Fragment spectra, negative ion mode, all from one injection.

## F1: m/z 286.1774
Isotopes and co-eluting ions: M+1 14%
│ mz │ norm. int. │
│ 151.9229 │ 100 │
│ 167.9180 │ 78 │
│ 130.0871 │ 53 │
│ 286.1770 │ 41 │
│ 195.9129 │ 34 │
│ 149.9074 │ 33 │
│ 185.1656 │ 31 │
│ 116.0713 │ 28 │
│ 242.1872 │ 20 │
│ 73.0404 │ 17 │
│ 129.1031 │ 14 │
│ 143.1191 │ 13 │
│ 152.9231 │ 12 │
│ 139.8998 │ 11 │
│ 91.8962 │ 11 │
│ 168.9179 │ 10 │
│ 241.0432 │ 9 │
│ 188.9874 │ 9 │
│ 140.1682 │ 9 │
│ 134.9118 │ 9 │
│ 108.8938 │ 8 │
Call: Best ion formula, uncertain: C13H24N3O4-. This spectrum alone may not be enough to confirm it. Much of the strong signal is not assigned to this ion. Retention 6.6 min. Collision energy 35.

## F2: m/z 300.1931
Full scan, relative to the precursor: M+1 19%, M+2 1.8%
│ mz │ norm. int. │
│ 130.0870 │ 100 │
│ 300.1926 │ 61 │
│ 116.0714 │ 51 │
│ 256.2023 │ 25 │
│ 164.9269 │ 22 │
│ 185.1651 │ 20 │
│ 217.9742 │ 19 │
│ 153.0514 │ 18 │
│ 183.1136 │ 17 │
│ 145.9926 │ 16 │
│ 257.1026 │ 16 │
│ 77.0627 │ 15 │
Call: Best ion formula, uncertain: C14H26N3O4-. Retention 6.6 min. Collision energy 35.
Peak formulas, by exact mass: 116.0714 C5H10NO2-; 130.0870 C6H12NO2-; 183.1136 C9H15N2O2-; 185.1651 C10H21N2O-; 256.2023 C13H26N3O2-; 300.1926 precursor
Structure candidates for C14H27N3O4 [M-H]-, most likely first: Ala-Val-Leu, CC(C)CC(NC(=O)C(NC(=O)C(C)N)C(C)C)C(=O)O 0.20; Ile-Gly-Ile, CCC(C)C(N)C(=O)NCC(=O)NC(C(=O)O)C(C)CC 0.05; Gly-Ile-Ile, CCC(C)C(NC(=O)C(NC(=O)CN)C(C)CC)C(=O)O 0.04; Ala-Val-Ile, CCC(C)C(NC(=O)C(NC(=O)C(C)N)C(C)C)C(=O)O 0.03; not listed 0.68

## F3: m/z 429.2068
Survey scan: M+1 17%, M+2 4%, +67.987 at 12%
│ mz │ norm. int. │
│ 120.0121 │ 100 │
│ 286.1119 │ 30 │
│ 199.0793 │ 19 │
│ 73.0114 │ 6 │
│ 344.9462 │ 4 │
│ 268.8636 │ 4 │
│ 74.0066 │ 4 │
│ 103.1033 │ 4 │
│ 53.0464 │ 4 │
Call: Candidate ion formulas, none certain: C20H33N2O6S-, score 0.87. Top candidate: [M-H]- of C20H34N2O6S. Under C20H33N2O6S-: peaks explained: 286.1119 C13H20NO4S-, 199.0793 C10H15O2S-, 120.0121 C3H6NO2S-, 74.0066 C2H4NS-, 73.0114 C3H5S-. Retention 6.7 min. Collision energy 35.

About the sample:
Species: Homo sapiens
MS platform: Thermo Fusion Tribrid Orbitrap
Treatment: none (non-IBD control)
Material: colon biopsy
Clinical group: non-IBD control
Run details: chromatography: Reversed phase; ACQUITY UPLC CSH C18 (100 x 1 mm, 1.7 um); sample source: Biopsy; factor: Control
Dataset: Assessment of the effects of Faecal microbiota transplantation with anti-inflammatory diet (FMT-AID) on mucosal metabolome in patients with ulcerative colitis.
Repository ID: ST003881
